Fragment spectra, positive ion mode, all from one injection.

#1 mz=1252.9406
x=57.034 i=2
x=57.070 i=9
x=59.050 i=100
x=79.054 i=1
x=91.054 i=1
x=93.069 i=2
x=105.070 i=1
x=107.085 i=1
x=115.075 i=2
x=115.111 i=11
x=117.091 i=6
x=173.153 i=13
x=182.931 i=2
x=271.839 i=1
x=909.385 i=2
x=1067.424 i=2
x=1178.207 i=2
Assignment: Fragments with one fitting formula: 117.091 C6H13O2+, 59.050 C3H7O+, 57.070 C4H9+. Formula: undetermined. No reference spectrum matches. Eluted at 9.2 min.

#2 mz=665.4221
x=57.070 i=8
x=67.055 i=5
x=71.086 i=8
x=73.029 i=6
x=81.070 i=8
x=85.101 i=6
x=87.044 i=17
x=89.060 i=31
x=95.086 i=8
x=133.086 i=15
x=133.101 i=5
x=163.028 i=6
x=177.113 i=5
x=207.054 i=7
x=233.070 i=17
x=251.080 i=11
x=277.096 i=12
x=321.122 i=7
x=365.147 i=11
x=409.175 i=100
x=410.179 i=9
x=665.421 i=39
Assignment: Fragments with one fitting formula: 95.086 C7H11+, 89.060 C4H9O2+, 87.044 C4H7O2+, 85.101 C6H13+, 81.070 C6H9+, 73.029 C3H5O2+, 71.086 C5H11+, 67.055 C5H7+, 57.070 C4H9+. Formula: undetermined. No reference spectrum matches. Eluted at 7.3 min.

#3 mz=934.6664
x=57.070 i=2
x=71.086 i=2
x=73.065 i=2
x=81.070 i=1
x=83.086 i=1
x=85.101 i=1
x=87.044 i=5 ion=C4H7O2+
x=89.060 i=31 ion=C4H9O2+
x=95.085 i=2
x=117.091 i=1
x=131.070 i=1
x=133.086 i=15
x=177.112 i=4
x=283.263 i=100 ion=C18H35O2+
x=284.266 i=8
x=327.289 i=1
Assignment: [M+NH4]+ of C46H92O17; probably CCCCCCCCCCCCCCCC(=O)OCCOCCOCCOCCOCCOCCOCCOCCOCCOCCOCCOCCOCCOCCOCCO or a near isomer. Likely class: Fatty Acyls. Eluted at 7.8 min.
Structure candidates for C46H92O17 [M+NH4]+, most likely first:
CCCCCCCCCCCCCCCC(=O)OCCOCCOCCOCCOCCOCCOCCOCCOCCOCCOCCOCCOCCOCCOCCO, p=0.71
not listed, p=0.29

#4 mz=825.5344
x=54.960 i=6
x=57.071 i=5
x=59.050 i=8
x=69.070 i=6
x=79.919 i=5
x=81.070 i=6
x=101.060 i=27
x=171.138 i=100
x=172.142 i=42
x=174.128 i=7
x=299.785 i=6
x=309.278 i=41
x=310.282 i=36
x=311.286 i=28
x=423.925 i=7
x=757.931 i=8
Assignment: Fragments with one fitting formula: 174.128 C12H16N+, 171.138 C10H19O2+, 101.060 C5H9O2+, 81.070 C6H9+, 69.070 C5H9+, 59.050 C3H7O+. Formula: undetermined. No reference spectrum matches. Eluted at 9.4 min.

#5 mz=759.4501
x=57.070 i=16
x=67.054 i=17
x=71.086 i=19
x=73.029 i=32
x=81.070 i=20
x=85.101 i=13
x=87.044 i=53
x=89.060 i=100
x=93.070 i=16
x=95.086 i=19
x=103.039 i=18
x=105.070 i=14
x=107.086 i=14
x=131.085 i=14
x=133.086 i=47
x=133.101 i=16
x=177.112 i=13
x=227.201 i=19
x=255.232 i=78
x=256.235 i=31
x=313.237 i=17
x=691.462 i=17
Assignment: Fragments with one fitting formula: 131.085 C10H11+, 107.086 C8H11+, 105.070 C8H9+, 103.039 C4H7O3+, 95.086 C7H11+, 93.070 C7H9+, 89.060 C4H9O2+, 87.044 C4H7O2+, 85.101 C6H13+, 81.070 C6H9+, 73.029 C3H5O2+, 71.086 C5H11+, 67.054 C5H7+, 57.070 C4H9+. Formula candidates: C39H67O14+ (score 0.16, explains 95%). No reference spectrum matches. Eluted at 7.3 min.

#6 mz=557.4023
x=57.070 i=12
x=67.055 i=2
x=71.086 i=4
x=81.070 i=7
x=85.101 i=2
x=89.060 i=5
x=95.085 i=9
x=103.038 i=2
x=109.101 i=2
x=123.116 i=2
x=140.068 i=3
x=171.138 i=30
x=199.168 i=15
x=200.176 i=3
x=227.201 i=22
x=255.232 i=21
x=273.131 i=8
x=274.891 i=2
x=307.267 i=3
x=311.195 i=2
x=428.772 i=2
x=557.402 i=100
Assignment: Fragments with one fitting formula: 171.138 C10H19O2+, 109.101 C8H13+, 103.038 C4H7O3+, 95.085 C7H11+, 89.060 C4H9O2+, 85.101 C6H13+, 81.070 C6H9+, 71.086 C5H11+, 67.055 C5H7+, 57.070 C4H9+. Formula: undetermined. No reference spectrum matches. Eluted at 8.7 min.

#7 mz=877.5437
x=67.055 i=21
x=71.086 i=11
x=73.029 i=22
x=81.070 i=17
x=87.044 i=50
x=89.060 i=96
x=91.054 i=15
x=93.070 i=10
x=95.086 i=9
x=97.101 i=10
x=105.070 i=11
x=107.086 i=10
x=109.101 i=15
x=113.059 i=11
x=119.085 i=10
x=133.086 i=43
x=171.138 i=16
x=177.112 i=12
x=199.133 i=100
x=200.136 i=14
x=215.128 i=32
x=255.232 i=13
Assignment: Fragments with one fitting formula: 171.138 C10H19O2+, 119.085 C9H11+, 113.059 C6H9O2+, 109.101 C8H13+, 107.086 C8H11+, 105.070 C8H9+, 97.101 C7H13+, 95.086 C7H11+, 93.070 C7H9+, 91.054 C7H7+, 89.060 C4H9O2+, 87.044 C4H7O2+, 81.070 C6H9+, 73.029 C3H5O2+, 71.086 C5H11+, 67.055 C5H7+. Formula: undetermined. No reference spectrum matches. Eluted at 7.3 min.

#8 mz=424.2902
x=57.070 i=9 ion=C4H9+
x=59.050 i=23 ion=C3H7O+
x=81.070 i=6 ion=C6H9+
x=87.044 i=32 ion=C4H7O2+
x=89.060 i=8 ion=C4H9O2+
x=93.070 i=4 ion=C7H9+
x=95.086 i=7 ion=C7H11+
x=107.086 i=6 ion=C8H11+
x=109.101 i=4 ion=C8H13+
x=121.101 i=4 ion=C9H13+
x=135.117 i=4
x=149.133 i=5 ion=C11H17+
x=171.138 i=100 ion=C10H19O2+
x=172.141 i=6
x=229.143 i=5 ion=C12H21O4+
x=303.193 i=7
x=363.215 i=14
x=364.219 i=7
x=365.231 i=8
x=383.158 i=5
x=401.167 i=20
x=419.177 i=8
Assignment: Likely formula C20H38O8 ([M+NH4]+, ion C20H42NO8+). Eluted at 5.8 min.
Structure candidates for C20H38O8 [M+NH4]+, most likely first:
CCCCCCCC(=O)OCCOCCOCCOCCOCCC(=O)OC, p=0.07
CCCCC(CC)C(=O)OCCOCCOCCOCCOCCC(=O)OC, p=0.05
CCCCCCCC(=O)OCCOCCOCCOCCOCCOC(C)=O, p=0.03
CCCCC(CC)C(=O)OCCOCCOCCOCCOCCOC(C)=O, p=0.03
not listed, p=0.82

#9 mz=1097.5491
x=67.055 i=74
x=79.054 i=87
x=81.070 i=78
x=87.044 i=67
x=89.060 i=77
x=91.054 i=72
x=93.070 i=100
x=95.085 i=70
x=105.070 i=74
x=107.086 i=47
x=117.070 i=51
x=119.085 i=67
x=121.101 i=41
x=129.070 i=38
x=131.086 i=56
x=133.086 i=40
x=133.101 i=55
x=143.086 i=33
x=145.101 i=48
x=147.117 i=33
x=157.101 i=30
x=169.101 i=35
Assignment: Fragments with one fitting formula: 169.101 C13H13+, 157.101 C12H13+, 147.117 C11H15+, 145.101 C11H13+, 143.086 C11H11+, 131.086 C10H11+, 129.070 C10H9+, 121.101 C9H13+, 119.085 C9H11+, 117.070 C9H9+, 107.086 C8H11+, 105.070 C8H9+, 95.085 C7H11+, 93.070 C7H9+, 91.054 C7H7+, 89.060 C4H9O2+, 87.044 C4H7O2+, 81.070 C6H9+, 79.054 C6H7+, 67.055 C5H7+. Formula: undetermined. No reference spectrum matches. Eluted at 7.5 min.

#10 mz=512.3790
x=57.070 i=28 ion=C4H9+
x=59.050 i=8 ion=C3H7O+
x=71.086 i=40 ion=C5H11+
x=73.029 i=57 ion=C3H5O2+
x=73.065 i=8 ion=C4H9O+
x=83.086 i=4
x=85.101 i=37 ion=C6H13+
x=87.044 i=11 ion=C4H7O2+
x=89.060 i=100 ion=C4H9O2+
x=103.039 i=3
x=107.070 i=3
x=117.091 i=6 ion=C6H13O2+
x=121.065 i=5 ion=C8H9O+
x=133.086 i=41
x=177.112 i=14
x=199.169 i=18 ion=C12H23O2+
x=227.201 i=4
x=229.217 i=7 ion=C14H29O2+
x=273.242 i=4
x=327.201 i=5 ion=C14H31O8+
x=447.346 i=6
x=467.357 i=4
Assignment: Likely formula C25H50O9 ([M+NH4]+, ion C25H54NO9+). Likely class: Carboxylic acids and derivatives. Eluted at 6.8 min.
Structure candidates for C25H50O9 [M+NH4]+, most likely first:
CCCCCCCCCCOCCOCCOCCOCCOCCOCCOCCOC=O (in silico), p=0.16
not listed, p=0.84

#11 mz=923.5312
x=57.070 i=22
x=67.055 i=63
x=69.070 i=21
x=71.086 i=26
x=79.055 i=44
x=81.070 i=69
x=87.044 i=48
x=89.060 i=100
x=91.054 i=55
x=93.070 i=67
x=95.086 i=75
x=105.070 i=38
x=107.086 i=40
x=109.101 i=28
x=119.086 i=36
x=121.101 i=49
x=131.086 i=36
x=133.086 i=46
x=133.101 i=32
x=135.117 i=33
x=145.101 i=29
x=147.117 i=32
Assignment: Fragments with one fitting formula: 147.117 C11H15+, 145.101 C11H13+, 135.117 C10H15+, 131.086 C10H11+, 121.101 C9H13+, 119.086 C9H11+, 109.101 C8H13+, 107.086 C8H11+, 105.070 C8H9+, 95.086 C7H11+, 93.070 C7H9+, 91.054 C7H7+, 89.060 C4H9O2+, 87.044 C4H7O2+, 81.070 C6H9+, 79.055 C6H7+, 71.086 C5H11+, 69.070 C5H9+, 67.055 C5H7+, 57.070 C4H9+. Formula: undetermined. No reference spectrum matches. Eluted at 8.3 min.

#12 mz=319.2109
x=57.070 i=4 ion=C4H9+
x=67.055 i=2
x=71.086 i=8 ion=C5H11+
x=81.070 i=8 ion=C6H9+
x=85.101 i=4 ion=C6H13+
x=95.085 i=6 ion=C7H11+
x=123.023 i=2
x=123.117 i=3
x=131.063 i=2
x=144.070 i=2
x=155.143 i=2
x=163.148 i=3
x=166.083 i=2
x=181.159 i=10 ion=C12H21O+
x=182.162 i=3
x=187.112 i=13 ion=C13H15O+
x=188.097 i=2
x=193.065 i=8
x=199.169 i=100 ion=C12H23O2+
x=200.172 i=9
x=219.081 i=3
x=263.106 i=3
Assignment: Best ion formula, uncertain: C16H31O6+. Eluted at 5.9 min.

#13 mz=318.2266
x=57.070 i=3
x=67.055 i=5 ion=C5H7+
x=69.070 i=2
x=71.049 i=4 ion=C4H7O+
x=71.086 i=4 ion=C5H11+
x=81.070 i=13 ion=C6H9+
x=83.086 i=3
x=85.065 i=2
x=85.101 i=2
x=93.070 i=3
x=95.085 i=6 ion=C7H11+
x=97.065 i=3
x=99.080 i=4
x=107.086 i=4
x=109.101 i=2
x=121.101 i=2
x=123.117 i=9 ion=C9H15+
x=163.148 i=11 ion=C12H19+
x=181.159 i=39 ion=C12H21O+
x=182.162 i=3
x=199.169 i=100 ion=C12H23O2+
x=241.179 i=3
Assignment: Likely formula C16H28O5 ([M+NH4]+, ion C16H32NO5+). This scan alone may not settle the call. Eluted at 5.9 min.

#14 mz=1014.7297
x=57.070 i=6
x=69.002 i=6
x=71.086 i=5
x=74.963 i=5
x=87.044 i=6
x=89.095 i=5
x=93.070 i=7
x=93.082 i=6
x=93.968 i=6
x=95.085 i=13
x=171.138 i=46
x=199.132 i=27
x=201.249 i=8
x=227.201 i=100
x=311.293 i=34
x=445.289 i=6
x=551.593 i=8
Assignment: Fragments with one fitting formula: 171.138 C10H19O2+, 95.085 C7H11+, 93.070 C7H9+, 87.044 C4H7O2+, 71.086 C5H11+, 57.070 C4H9+. Formula: undetermined. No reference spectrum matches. Eluted at 9.5 min.

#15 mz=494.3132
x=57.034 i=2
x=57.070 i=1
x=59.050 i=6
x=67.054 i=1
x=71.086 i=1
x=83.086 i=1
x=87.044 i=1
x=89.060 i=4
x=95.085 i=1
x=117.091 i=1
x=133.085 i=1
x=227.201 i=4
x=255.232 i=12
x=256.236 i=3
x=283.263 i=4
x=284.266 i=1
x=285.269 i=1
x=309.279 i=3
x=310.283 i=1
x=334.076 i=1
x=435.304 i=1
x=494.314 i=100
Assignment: Fragments with one fitting formula: 117.091 C6H13O2+, 95.085 C7H11+, 89.060 C4H9O2+, 87.044 C4H7O2+, 83.086 C6H11+, 71.086 C5H11+, 67.054 C5H7+, 59.050 C3H7O+, 57.070 C4H9+, 57.034 C3H5O+. Formula candidates: C27H44NO7+ (score 0.17, explains 78%). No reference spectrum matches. Eluted at 7.9 min.

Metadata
Organism: Homo sapiens
Instrument: Q Exactive
Study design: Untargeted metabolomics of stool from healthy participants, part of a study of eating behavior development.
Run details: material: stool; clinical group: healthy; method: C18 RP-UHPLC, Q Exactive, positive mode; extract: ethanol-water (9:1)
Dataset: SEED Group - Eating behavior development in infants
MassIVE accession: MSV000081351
